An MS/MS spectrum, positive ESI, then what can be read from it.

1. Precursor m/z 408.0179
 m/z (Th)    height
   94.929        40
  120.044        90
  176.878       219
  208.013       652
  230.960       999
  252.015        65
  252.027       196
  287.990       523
Candidate ion formulas, none certain: C16H10NO12+ (84% of fragment height); C17H14NO7S2+ (84% of fragment height). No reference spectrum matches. It comes off at 5.0 min.

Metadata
Preparation in this study: UPLC-QTOF-MS of vinegar, positive mode.
Study design: Metabolites in vinegar were profiled by UPLC-QTOF-MS.
Sample: method: positive mode UPLC-QTOF; run type: pooled QC
Dataset: Analysis of metabolites in vinegar using UPLC-Qtof-MS
Tags: vinegar
MassIVE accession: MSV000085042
